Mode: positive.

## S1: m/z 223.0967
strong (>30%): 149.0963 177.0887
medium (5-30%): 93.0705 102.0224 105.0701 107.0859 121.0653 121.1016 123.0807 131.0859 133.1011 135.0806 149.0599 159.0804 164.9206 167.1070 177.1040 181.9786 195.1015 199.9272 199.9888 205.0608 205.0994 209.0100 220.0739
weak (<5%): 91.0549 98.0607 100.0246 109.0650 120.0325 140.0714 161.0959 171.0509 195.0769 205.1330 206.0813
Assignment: C12H15O4+; most likely C12H14O4 as [M+H]+. No structure assigned. Confidence 0.89. Elutes at 1.1 min.
Fragment ions: m/z 91.0549 C7H7+; m/z 93.0705 C7H9+; m/z 105.0701 C8H9+; m/z 107.0859 C8H11+; m/z 109.0650 C7H9O+; m/z 121.0653 C8H9O+; m/z 121.1016 C9H13+; m/z 123.0807 C8H11O+; m/z 131.0859 C10H11+; m/z 133.1011 C10H13+; m/z 135.0806 C9H11O+; m/z 149.0599 C9H9O2+; m/z 149.0963 C10H13O+; m/z 159.0804 C11H11O+; m/z 167.1070 C10H15O2+; m/z 195.1015 C11H15O3+

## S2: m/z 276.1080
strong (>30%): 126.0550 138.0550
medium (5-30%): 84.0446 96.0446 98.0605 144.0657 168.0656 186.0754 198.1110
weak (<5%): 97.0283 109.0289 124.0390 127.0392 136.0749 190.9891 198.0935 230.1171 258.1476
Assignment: [M+H-H2O]+ of C11H19NO8, probably N-Acetylmuramic Acid, CC(=O)NC1C(O)OC(CO)C(O)C1OC(C)C(=O)O. Class: Organooxygen compounds. Confidence 0.75. Elutes at 1.3 min.
Candidates, with the chance of each: 0.75 N-Acetylmuramic Acid, CC(=O)NC1C(O)OC(CO)C(O)C1OC(C)C(=O)O as [M+H-H2O]+; 0.13 CC(O)=NC1C2OCC(O2)C(O)C1OC(C)C(=O)O as [M+H]+; 0.12 other
Fragment ions: m/z 84.0446 C4H6NO+; m/z 96.0446 C5H6NO+; m/z 98.0605 C5H8NO+; m/z 109.0289 C6H5O2+; m/z 126.0550 C6H8NO2+; m/z 138.0550 C7H8NO2+; m/z 144.0657 C6H10NO3+; m/z 168.0656 C8H10NO3+

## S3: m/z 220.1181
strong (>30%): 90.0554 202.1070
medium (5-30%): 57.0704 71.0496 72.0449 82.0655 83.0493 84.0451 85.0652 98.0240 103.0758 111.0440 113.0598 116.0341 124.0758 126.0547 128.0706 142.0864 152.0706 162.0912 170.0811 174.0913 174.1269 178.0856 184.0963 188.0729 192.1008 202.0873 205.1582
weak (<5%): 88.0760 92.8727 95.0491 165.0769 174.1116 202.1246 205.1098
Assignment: [M+H]+ of C9H17NO5, probably pantothenic acid, CC(C)(CO)C(O)C(=O)NCCC(=O)O. Confidence 0.77. Elutes at 1.4 min.
Candidates for C9H17NO5 [M+H]+, with the chance of each: 0.77 pantothenic acid, CC(C)(CO)C(O)C(=O)NCCC(=O)O; 0.05 3-[(3,5-dihydroxy-3-methylpentanoyl)amino]propanoic acid, CC(O)(CCO)CC(=O)NCCC(=O)O; 0.03 3-[(2,4-dihydroxy-4-methylpentanoyl)amino]propanoic acid, CC(C)(O)CC(O)C(=O)NCCC(=O)O; 0.03 CC(C)(CO)C(O)C(=O)OCCC(N)=O; 0.12 other
Fragment ions: m/z 57.0704 C4H9+; m/z 71.0496 C4H7O+; m/z 72.0449 C3H6NO+; m/z 82.0655 C5H8N+; m/z 83.0493 C5H7O+; m/z 84.0451 C4H6NO+; m/z 85.0652 C5H9O+; m/z 88.0760 C4H10NO+; m/z 90.0554 C3H8NO2+; m/z 95.0491 C6H7O+; m/z 98.0240 C4H4NO2+; m/z 103.0758 C5H11O2+ (*C(O)C(C)(C)CO); m/z 111.0440 C6H7O2+; m/z 113.0598 C6H9O2+; m/z 116.0341 C4H6NO3+ (*C(=O)NCCC(=O)O); m/z 124.0758 C7H10NO+; m/z 126.0547 C6H8NO2+; m/z 128.0706 C6H10NO2+; m/z 142.0864 C7H12NO2+; m/z 152.0706 C8H10NO2+; m/z 165.0769 C6H13O5+; m/z 170.0811 C8H12NO3+

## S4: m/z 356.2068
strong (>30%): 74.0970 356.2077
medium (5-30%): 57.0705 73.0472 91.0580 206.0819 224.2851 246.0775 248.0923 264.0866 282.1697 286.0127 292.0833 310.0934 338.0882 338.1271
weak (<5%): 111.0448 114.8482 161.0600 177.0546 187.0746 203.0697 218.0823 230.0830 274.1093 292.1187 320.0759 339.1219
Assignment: Probably not a sample metabolite as such: calcium adduct ion, CaC12H34N3O6+. Confidence 0.50. Elutes at 1.5 min.

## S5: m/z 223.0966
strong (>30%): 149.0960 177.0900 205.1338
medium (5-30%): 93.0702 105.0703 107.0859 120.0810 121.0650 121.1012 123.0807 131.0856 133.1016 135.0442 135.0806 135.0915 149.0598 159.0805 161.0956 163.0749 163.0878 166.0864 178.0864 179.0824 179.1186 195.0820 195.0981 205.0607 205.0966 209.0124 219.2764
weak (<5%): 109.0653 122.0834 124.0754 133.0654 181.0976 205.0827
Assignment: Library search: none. No formula scored well. Mass differences fit CH2O2 + H2O to 159.0805, C2H2O3 to 149.0960. By mass alone: 159.0805 C11H11O+, 135.0806 C9H11O+, 133.1016 C10H13+, 131.0856 C10H11+, 123.0807 C8H11O+, 121.1012 C9H13+, 121.0650 C8H9O+, 120.0810 C8H10N+, 107.0859 C8H11+, 105.0703 C8H9+, 93.0702 C7H9+. Elutes at 1.5 min.

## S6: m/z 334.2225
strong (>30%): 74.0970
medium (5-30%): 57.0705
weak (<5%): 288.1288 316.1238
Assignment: Best ion formula, uncertain: C16H32NO6+. Another ion of the same compound would help confirm this. Confidence 0.72. Elutes at 1.9 min.
Fragment ions: m/z 57.0705 C4H9+; m/z 74.0970 C4H12N+

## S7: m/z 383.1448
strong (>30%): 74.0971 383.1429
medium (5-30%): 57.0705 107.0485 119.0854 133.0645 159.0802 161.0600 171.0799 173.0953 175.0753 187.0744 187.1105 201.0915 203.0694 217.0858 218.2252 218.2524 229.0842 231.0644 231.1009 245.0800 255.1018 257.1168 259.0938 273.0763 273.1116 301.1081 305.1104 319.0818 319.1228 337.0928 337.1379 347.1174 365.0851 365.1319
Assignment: Best ion formula, uncertain: C17H23N2O8+. Another ion of the same compound would help confirm this. Elutes at 2.2 min.

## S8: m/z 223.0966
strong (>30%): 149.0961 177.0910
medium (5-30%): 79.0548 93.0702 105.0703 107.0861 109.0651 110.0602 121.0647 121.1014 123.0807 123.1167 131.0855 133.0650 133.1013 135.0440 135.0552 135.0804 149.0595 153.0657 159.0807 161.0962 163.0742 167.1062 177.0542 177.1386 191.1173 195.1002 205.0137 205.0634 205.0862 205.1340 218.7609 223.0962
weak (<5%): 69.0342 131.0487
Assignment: C12H15O4+; most likely C12H14O4 as [M+H]+. No structure assigned. Confidence 0.83. Elutes at 2.3 min.
Fragment ions: m/z 69.0342 C4H5O+; m/z 79.0548 C6H7+; m/z 93.0702 C7H9+; m/z 105.0703 C8H9+; m/z 107.0861 C8H11+; m/z 109.0651 C7H9O+; m/z 121.0647 C8H9O+; m/z 121.1014 C9H13+; m/z 123.0807 C8H11O+; m/z 123.1167 C9H15+; m/z 131.0487 C9H7O+; m/z 131.0855 C10H11+; m/z 133.0650 C9H9O+; m/z 133.1013 C10H13+; m/z 135.0440 C8H7O2+; m/z 135.0804 C9H11O+; m/z 149.0595 C9H9O2+; m/z 149.0961 C10H13O+; m/z 159.0807 C11H11O+; m/z 161.0962 C11H13O+; m/z 177.0910 C11H13O2+; m/z 205.0862 C12H13O3+; m/z 223.0962 C12H15O4+ precursor

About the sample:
Source given for the study: environmental samples
Acquired on: Q Exactive
Setting: CTD cast seawater
Material: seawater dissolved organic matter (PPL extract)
Method: LC-MS/MS positive mode, Q Exactive
Data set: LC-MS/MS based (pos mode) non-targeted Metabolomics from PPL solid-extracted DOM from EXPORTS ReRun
